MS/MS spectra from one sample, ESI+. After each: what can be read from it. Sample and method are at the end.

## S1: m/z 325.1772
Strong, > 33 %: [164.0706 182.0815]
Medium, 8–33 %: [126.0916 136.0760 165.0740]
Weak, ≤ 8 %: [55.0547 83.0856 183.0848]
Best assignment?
Fragments with one fitting formula: 136.0760 C8H10NO+, 126.0916 C7H12NO+. tR 2.7 min.

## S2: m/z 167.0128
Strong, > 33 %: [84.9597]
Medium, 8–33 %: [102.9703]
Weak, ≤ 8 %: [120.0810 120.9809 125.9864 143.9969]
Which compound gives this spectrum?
Likely inorganic or metal-containing ion. Confidence 0.80. tR 3.5 min.

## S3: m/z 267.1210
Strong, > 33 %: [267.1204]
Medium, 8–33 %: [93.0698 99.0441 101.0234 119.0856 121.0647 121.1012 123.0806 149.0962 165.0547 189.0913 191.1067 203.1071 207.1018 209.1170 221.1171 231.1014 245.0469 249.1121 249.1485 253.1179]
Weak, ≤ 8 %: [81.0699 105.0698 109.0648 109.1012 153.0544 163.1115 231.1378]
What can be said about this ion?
Fragments with one fitting formula: 163.1115 C11H15O+, 153.0544 C8H9O3+, 149.0962 C10H13O+, 123.0806 C8H11O+, 121.1012 C9H13+, 121.0647 C8H9O+, 119.0856 C9H11+, 109.1012 C8H13+, 109.0648 C7H9O+, 105.0698 C8H9+, 101.0234 C4H5O3+, 99.0441 C5H7O2+, 93.0698 C7H9+, 81.0699 C6H9+. Ranked ion formulas (unconfirmed): C12H20NaO5+ (score 0.09, explains 67%). tR 3.3 min.

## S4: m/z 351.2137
Strong, > 33 %: [351.2139 [C18H32NaO5+ precursor]]
Medium, 8–33 %: [333.2033 [C18H30NaO4+ (loss of H2O)]]
Weak, ≤ 8 %: [81.0700 [C6H9+] 85.0647 [C5H9O+] 95.0490 [C6H7O+] 95.0853 [C7H11+] 99.0440 [C5H7O2+] 107.0855 [C8H11+] 109.0648 [C7H9O+] 119.0856 [C9H11+] 121.0649 [C8H9O+] 123.0804 [C8H11O+] 125.0962 [C8H13O+] 127.0754 [C7H11O2+] 135.0806 [C9H11O+] 137.0961 [C9H13O+] 140.0686 142.9483 148.0756 149.0963 [C10H13O+] 166.0861 233.0785 251.1247 [C12H20NaO4+ (loss of C6H12O)] 315.1961 332.2213 333.2226 334.2064 335.1833 [C17H28NaO5+ (loss of CH4)]]
What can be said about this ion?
Likely formula C18H32O5 ([M+Na]+, ion C18H32NaO5+). A better scan would help confirm this. Confidence 0.74. tR 3.2 min.

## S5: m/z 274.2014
Strong, > 33 %: [99.0441 [C5H7O2+ (loss of C9H21NO2)] 107.0856 [C8H11+ (loss of C6H17NO4)] 125.0963 [C8H13O+ (loss of C6H15NO3)]]
Medium, 8–33 %: [59.0496 [C3H7O+] 71.0494 [C4H7O+] 93.0699 [C7H9+ (loss of C7H19NO4)] 95.0492 [C6H7O+ (loss of C8H21NO3)] 97.0649 [C6H9O+ (loss of C8H19NO3)] 109.0649 [C7H9O+ (loss of C7H19NO3)] 109.1012 [C8H13+ (loss of C6H15NO4)] 111.0806 [C7H11O+ (loss of C7H17NO3)] 123.0806 [C8H11O+ (loss of C6H17NO3)] 135.0807 [C9H11O+ (loss of C5H17NO3)] 141.0913 [C8H13O2+ (loss of C6H15NO2)] 143.1069 [C8H15O2+ (loss of C6H13NO2)] 153.0911 173.1176 [C9H17O3+ (loss of C5H11NO)] 175.1120 [C12H15O+ (loss of C2H13NO3)] 181.0862 183.1019 199.0969 209.1174 215.0702 221.1173 239.1278 241.1431 257.1384 274.2014 [C14H28NO4+ precursor]]
Best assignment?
Likely formula C14H24O4 ([M+NH4]+, ion C14H28NO4+). Confidence 0.80. tR 2.8 min.

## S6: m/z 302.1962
Strong, > 33 %: [132.0294 [C4H6NO4+ (loss of C11H22O)] 180.1020 188.0920 [C8H14NO4+ (loss of C7H14O)] 207.1016 [C12H15O3+ (loss of C3H13NO2)] 257.1281 285.1219]
Medium, 8–33 %: [83.0858 [C6H11+] 85.0286 [C4H5O2+] 86.0237 [C3H4NO2+] 95.0856 [C7H11+] 97.0646 [C6H9O+] 99.0442 [C5H7O2+] 107.0858 [C8H11+ (loss of C7H17NO5)] 109.1015 [C8H13+ (loss of C7H15NO5)] 111.0808 [C7H11O+ (loss of C8H17NO4)] 112.1123 [C7H14N+ (loss of C8H14O5)] 119.0859 [C9H11+ (loss of C6H17NO5)] 121.1015 [C9H13+ (loss of C6H15NO5)] 123.0808 [C8H11O+ (loss of C7H17NO4)] 124.0762 [C7H10NO+ (loss of C8H18O4)] 125.0965 [C8H13O+ (loss of C7H15NO4)] 142.0864 [C7H12NO2+ (loss of C8H16O3)] 149.0965 [C10H13O+ (loss of C5H15NO4)] 150.0917 [C9H12NO+ (loss of C6H16O4)] 249.1120 256.1908 [C14H26NO3+ (loss of CH2O2)] 267.1226 267.1599 [C15H23O4+ (loss of H2O + NH3)]]
Identity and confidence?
Likely formula C15H27NO5 ([M+H]+, ion C15H28NO5+). Confidence 0.75. tR 3.3 min.

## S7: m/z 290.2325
Strong, > 33 %: [99.0441 [C5H7O2+ (loss of C10H25NO2)] 195.1020 209.1537 [C13H21O2+ (loss of C2H11NO2)] 237.1121 255.1227]
Medium, 8–33 %: [85.0648 [C5H9O+] 101.0598 [C5H9O2+ (loss of C10H23NO2)] 109.1013 [C8H13+ (loss of C7H19NO4)] 111.0806 [C7H11O+ (loss of C8H21NO3)] 123.0806 [C8H11O+ (loss of C7H21NO3)] 125.0599 [C7H9O2+ (loss of C8H23NO2)] 125.0962 [C8H13O+ (loss of C7H19NO3)] 127.0755 [C7H11O2+ (loss of C8H21NO2)] 127.1120 [C8H15O+ (loss of C7H17NO3)] 129.0548 [C6H9O3+ (loss of C9H23NO)] 133.1013 [C10H13+ (loss of C5H19NO4)] 149.0596 151.1119 [C10H15O+ (loss of C5H17NO3)] 153.0910 [C9H13O2+ (loss of C6H19NO2)] 167.1068 169.0860 173.1323 [C13H17+ (loss of C2H15NO4)] 191.1069 191.1435 [C13H19O+ (loss of C2H13NO3)] 210.1571 227.1636 [C13H23O3+ (loss of C2H9NO)] 238.1155 273.1335]
What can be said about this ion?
Best ion formula, uncertain: C15H32NO4+. Confidence 0.61. tR 2.6 min.

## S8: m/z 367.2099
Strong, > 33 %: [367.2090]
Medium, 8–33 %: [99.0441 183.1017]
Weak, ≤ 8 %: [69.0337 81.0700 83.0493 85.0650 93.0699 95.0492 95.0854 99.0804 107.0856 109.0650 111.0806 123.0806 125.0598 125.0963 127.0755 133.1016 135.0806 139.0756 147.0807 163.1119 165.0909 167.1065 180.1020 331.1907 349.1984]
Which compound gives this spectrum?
Fragments with one fitting formula: 163.1119 C11H15O+, 139.0756 C8H11O2+, 135.0806 C9H11O+, 133.1016 C10H13+, 127.0755 C7H11O2+, 125.0963 C8H13O+, 125.0598 C7H9O2+, 123.0806 C8H11O+, 111.0806 C7H11O+, 109.0650 C7H9O+, 107.0856 C8H11+, 99.0804 C6H11O+, 99.0441 C5H7O2+, 95.0854 C7H11+, 95.0492 C6H7O+, 93.0699 C7H9+, 85.0650 C5H9O+, 83.0493 C5H7O+, 81.0700 C6H9+, 69.0337 C4H5O+. tR 3.4 min.

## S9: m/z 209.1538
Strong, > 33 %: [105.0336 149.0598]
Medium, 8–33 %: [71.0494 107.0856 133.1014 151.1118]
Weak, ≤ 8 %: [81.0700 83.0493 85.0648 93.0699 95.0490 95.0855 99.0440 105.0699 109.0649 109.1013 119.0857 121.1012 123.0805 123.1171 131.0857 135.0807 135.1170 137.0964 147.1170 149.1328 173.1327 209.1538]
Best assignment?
Likely formula C13H20O2 ([M+H]+, ion C13H21O2+). Some main peaks are unassigned, so the spectrum may be mixed. tR 3.5 min.

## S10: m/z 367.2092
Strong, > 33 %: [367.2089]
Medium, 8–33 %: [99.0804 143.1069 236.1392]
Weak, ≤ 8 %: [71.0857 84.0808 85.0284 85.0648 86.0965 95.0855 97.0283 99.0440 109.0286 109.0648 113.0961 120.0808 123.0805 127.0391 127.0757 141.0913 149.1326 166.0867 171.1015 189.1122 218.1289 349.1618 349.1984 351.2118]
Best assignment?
Neutral losses: H2O to 349.1984. Fragments with one fitting formula: 171.1015 C9H15O3+, 166.0867 C9H12NO2+, 149.1326 C11H17+, 143.1069 C8H15O2+, 141.0913 C8H13O2+, 127.0757 C7H11O2+, 127.0391 C6H7O3+, 123.0805 C8H11O+, 120.0808 C8H10N+, 113.0961 C7H13O+, 109.0648 C7H9O+, 109.0286 C6H5O2+, 99.0804 C6H11O+, 99.0440 C5H7O2+, 97.0283 C5H5O2+, 95.0855 C7H11+, 86.0965 C5H12N+, 85.0648 C5H9O+, 85.0284 C4H5O2+, 84.0808 C5H10N+, 71.0857 C5H11+. tR 2.8 min.

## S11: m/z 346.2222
Strong, > 33 %: [72.0810 86.0965 95.0491 [C6H7O+] 99.0440 [C5H7O2+] 101.0598 [C5H9O2+] 107.0857 [C8H11+] 109.0649 [C7H9O+] 109.1014 [C8H13+] 111.0806 [C7H11O+] 123.0805 [C8H11O+] 125.0599 [C7H9O2+] 125.0962 [C8H13O+] 137.0964 [C9H13O+] 151.1117 [C10H15O+ (loss of C7H17NO5)] 153.0911 [C9H13O2+ (loss of C8H19NO4)] 165.0911 [C10H13O2+ (loss of C7H19NO4)] 167.1068 [C10H15O2+ (loss of C7H17NO4)] 169.0861 [C9H13O3+ (loss of C8H19NO3)] 180.1022 [C10H14NO2+ (loss of C7H18O4)] 183.1019 [C10H15O3+ (loss of C7H17NO3)] 204.0634 209.1175 265.1434 [C15H21O4+ (loss of C2H11NO2)] 267.1587 [C15H23O4+ (loss of C2H9NO2)] 283.1534 [C15H23O5+ (loss of C2H9NO)] 293.1750 [C17H25O4+ (loss of 2 H2O + NH3)] 295.1545 311.1855 [C17H27O5+ (loss of H2O + NH3)]]
Identity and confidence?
Best ion formula, uncertain: C17H32NO6+. Confidence 0.63. tR 2.7 min.

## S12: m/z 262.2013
Strong, > 33 %: [121.1013 [C9H13+ (loss of C4H15NO4)] 123.0806 [C8H11O+ (loss of C5H17NO3)] 127.1119 [C8H15O+ (loss of C5H13NO3)] 209.1538 [C13H21O2+ (loss of 2 H2O + NH3)] 227.1277]
Medium, 8–33 %: [71.0494 [C4H7O+ (loss of C9H21NO3)] 85.0649 [C5H9O+ (loss of C8H19NO3)] 93.0700 [C7H9+ (loss of C6H19NO4)] 99.0441 [C5H7O2+ (loss of C8H21NO2)] 107.0856 [C8H11+ (loss of C5H17NO4)] 109.1013 [C8H13+ (loss of C5H15NO4)] 119.0857 [C9H11+ (loss of C4H17NO4)] 127.0756 [C7H11O2+ (loss of C6H17NO2)] 133.1015 [C10H13+ (loss of C3H15NO4)] 135.0806 [C9H11O+ (loss of C4H17NO3)] 151.1118 [C10H15O+ (loss of C3H13NO3)] 153.0912 163.1116 [C11H15O+ (loss of C2H13NO3)] 173.1327 [C13H17+ (loss of H11NO4)] 181.1224 [C11H17O2+ (loss of C2H11NO2)] 183.1018 191.1069 191.1432 [C13H19O+ (loss of H9NO3)] 193.0865 201.1128 209.1173 210.1574 227.1639 [C13H23O3+ (loss of H2O + NH3)]]
Best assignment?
Likely formula C13H24O4 ([M+NH4]+, ion C13H28NO4+). Confidence 0.88. tR 2.6 min.

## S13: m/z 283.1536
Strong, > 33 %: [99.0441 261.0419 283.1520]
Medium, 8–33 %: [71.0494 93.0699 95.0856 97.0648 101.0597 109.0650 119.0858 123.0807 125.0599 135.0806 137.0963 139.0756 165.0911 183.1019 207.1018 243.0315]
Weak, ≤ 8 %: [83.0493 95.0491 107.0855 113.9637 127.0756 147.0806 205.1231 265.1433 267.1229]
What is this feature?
Fragments with one fitting formula: 165.0911 C10H13O2+, 139.0756 C8H11O2+, 137.0963 C9H13O+, 135.0806 C9H11O+, 127.0756 C7H11O2+, 125.0599 C7H9O2+, 123.0807 C8H11O+, 119.0858 C9H11+, 109.0650 C7H9O+, 107.0855 C8H11+, 101.0597 C5H9O2+, 99.0441 C5H7O2+, 97.0648 C6H9O+, 95.0856 C7H11+, 95.0491 C6H7O+, 93.0699 C7H9+, 83.0493 C5H7O+, 71.0494 C4H7O+. tR 3.0 min.

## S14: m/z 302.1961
Strong, > 33 %: [132.0294 [C4H6NO4+ (loss of C11H22O)]]
Medium, 8–33 %: [86.0237 [C3H4NO2+] 99.0440 [C5H7O2+] 127.0756 [C7H11O2+ (loss of C8H17NO3)] 142.0865 [C7H12NO2+ (loss of C8H16O3)] 188.0920 [C8H14NO4+ (loss of C7H14O)] 256.1907 [C14H26NO3+ (loss of CH2O2)]]
Weak, ≤ 8 %: [83.0493 [C5H7O+] 97.0649 99.0804 101.0598 [C5H9O2+] 104.0344 109.0650 111.0805 112.1122 [C7H14N+ (loss of C8H14O5)] 119.0856 123.0805 133.0327 158.1180 167.1068 [C10H15O2+ (loss of C5H13NO3)] 180.1021 207.1382 209.1173 [C12H17O3+ (loss of C3H11NO2)] 231.1378 [C15H19O2+ (loss of H9NO3)] 249.1485 [C15H21O3+ (loss of 2 H2O + NH3)] 267.1228 267.1591 [C15H23O4+ (loss of H2O + NH3)] 302.1960 [C15H28NO5+ precursor]]
Annotation?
Likely formula C15H27NO5 ([M+H]+, ion C15H28NO5+). Confidence 0.75. tR 2.9 min.

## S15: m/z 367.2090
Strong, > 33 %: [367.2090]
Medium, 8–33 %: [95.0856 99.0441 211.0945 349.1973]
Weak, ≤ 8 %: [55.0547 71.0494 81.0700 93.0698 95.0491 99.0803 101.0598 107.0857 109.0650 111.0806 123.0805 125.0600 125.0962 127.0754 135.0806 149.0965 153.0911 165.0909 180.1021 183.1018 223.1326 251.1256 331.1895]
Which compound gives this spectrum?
Fragments with one fitting formula: 153.0911 C9H13O2+, 149.0965 C10H13O+, 135.0806 C9H11O+, 127.0754 C7H11O2+, 125.0962 C8H13O+, 125.0600 C7H9O2+, 123.0805 C8H11O+, 111.0806 C7H11O+, 109.0650 C7H9O+, 107.0857 C8H11+, 101.0598 C5H9O2+, 99.0803 C6H11O+, 99.0441 C5H7O2+, 95.0856 C7H11+, 95.0491 C6H7O+, 93.0698 C7H9+, 81.0700 C6H9+, 71.0494 C4H7O+, 55.0547 C4H7+. tR 3.0 min.

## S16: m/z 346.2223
Strong, > 33 %: [107.0492 [C7H7O+] 225.0909 249.0909 267.1016 285.1120]
Medium, 8–33 %: [71.0494 [C4H7O+] 95.0493 [C6H7O+] 95.0855 [C7H11+] 99.0441 [C5H7O2+] 101.0598 [C5H9O2+] 107.0856 [C8H11+] 109.0649 [C7H9O+] 123.0806 [C8H11O+] 125.0599 [C7H9O2+] 125.0963 [C8H13O+] 127.0756 [C7H11O2+] 137.0965 [C9H13O+] 143.1069 [C8H15O2+] 149.0964 [C10H13O+ (loss of C7H19NO5)] 153.0910 [C9H13O2+ (loss of C8H19NO4)] 169.0860 [C9H13O3+ (loss of C8H19NO3)] 183.1019 [C10H15O3+ (loss of C7H17NO3)] 209.1176 211.1328 [C12H19O3+ (loss of C5H13NO3)] 275.1641 [C17H23O3+ (loss of H9NO3)] 293.1745 [C17H25O4+ (loss of 2 H2O + NH3)] 295.0966 311.1858 [C17H27O5+ (loss of H2O + NH3)]]
Best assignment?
Likely formula C17H28O6 ([M+NH4]+, ion C17H32NO6+). Confidence 0.77. tR 3.1 min.

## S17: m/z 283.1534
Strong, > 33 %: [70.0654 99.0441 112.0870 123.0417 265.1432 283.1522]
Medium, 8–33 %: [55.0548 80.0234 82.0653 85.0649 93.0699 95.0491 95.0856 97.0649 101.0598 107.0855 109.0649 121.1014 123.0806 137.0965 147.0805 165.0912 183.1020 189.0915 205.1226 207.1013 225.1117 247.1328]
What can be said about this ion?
Neutral losses: H2O to 265.1432, 2 H2O to 247.1328, C6H10O4 to 137.0965, C6H10O5 to 121.1014. Fragments with one fitting formula: 165.0912 C10H13O2+, 137.0965 C9H13O+, 123.0806 C8H11O+, 121.1014 C9H13+, 112.0870 C5H10N3+, 109.0649 C7H9O+, 107.0855 C8H11+, 101.0598 C5H9O2+, 99.0441 C5H7O2+, 97.0649 C6H9O+, 95.0856 C7H11+, 95.0491 C6H7O+, 93.0699 C7H9+, 85.0649 C5H9O+, 82.0653 C5H8N+, 70.0654 C4H8N+, 55.0548 C4H7+. tR 2.8 min.

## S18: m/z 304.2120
Strong, > 33 %: [99.0441 [C5H7O2+] 101.0598 [C5H9O2+] 149.0959 [C10H13O+ (loss of C5H17NO4)] 180.1024 207.1383 [C13H19O2+ (loss of C2H11NO3)] 225.1486 [C13H21O3+ (loss of C2H9NO2)] 304.2118 [C15H30NO5+ precursor]]
Medium, 8–33 %: [83.0492 [C5H7O+] 84.0809 86.0965 93.0700 [C7H9+] 95.0492 [C6H7O+] 109.0649 [C7H9O+ (loss of C8H21NO4)] 119.0857 [C9H11+ (loss of C6H19NO5)] 121.1014 [C9H13+ (loss of C6H17NO5)] 123.0806 [C8H11O+ (loss of C7H19NO4)] 125.0601 [C7H9O2+ (loss of C8H21NO3)] 125.0963 [C8H13O+ (loss of C7H17NO4)] 141.0914 [C8H13O2+ (loss of C7H17NO3)] 143.1067 [C8H15O2+ (loss of C7H15NO3)] 169.0860 187.0967 [C9H15O4+ (loss of C6H15NO)] 223.1325 [C13H19O3+ (loss of C2H11NO2)] 233.1169 243.1588 [C13H23O4+ (loss of C2H7NO)] 251.1276 269.1385 286.2012 [C15H28NO4+ (loss of H2O)]]
Best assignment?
Best ion formula, uncertain: C15H30NO5+. Confidence 0.59. tR 2.6 min.

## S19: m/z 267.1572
Strong, > 33 %: [267.1568 [C13H24NaO4+ precursor]]
Medium, 8–33 %: [81.0701 [C6H9+ (loss of C7H15NaO4)] 85.0649 [C5H9O+ (loss of C8H15NaO3)] 93.0699 [C7H9+ (loss of C6H15NaO4)] 95.0491 [C6H7O+ (loss of C7H17NaO3)] 99.0441 [C5H7O2+ (loss of C8H17NaO2)] 101.0597 [C5H9O2+ (loss of C8H15NaO2)] 105.0698 [C8H9+ (loss of C5H15NaO4)] 107.0856 [C8H11+ (loss of C5H13NaO4)] 109.0649 [C7H9O+ (loss of C6H15NaO3)] 111.0805 [C7H11O+ (loss of C6H13NaO3)] 121.1013 [C9H13+ (loss of C4H11NaO4)] 123.0807 [C8H11O+ (loss of C5H13NaO3)] 125.0962 [C8H13O+ (loss of C5H11NaO3)] 127.0756 [C7H11O2+ (loss of C6H13NaO2)] 149.0963 [C10H13O+ (loss of C3H11NaO3)] 166.1229 167.1069 [C10H15O2+ (loss of C3H9NaO2)] 189.1275 [C13H17O+ (loss of H7NaO3)] 191.1068 209.1174 231.1380 249.1479]
Weak, ≤ 8 %: [131.0858 [C10H11+ (loss of C3H13NaO4)] 135.0808 [C9H11O+ (loss of C4H13NaO3)] 145.1015 [C11H13+ (loss of C2H11NaO4)] 154.1228 171.1172 [C13H15+ (loss of H9NaO4)]]
What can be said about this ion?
Best ion formula, uncertain: C13H24NaO4+. A better scan would help confirm this. Confidence 0.69. tR 2.9 min.
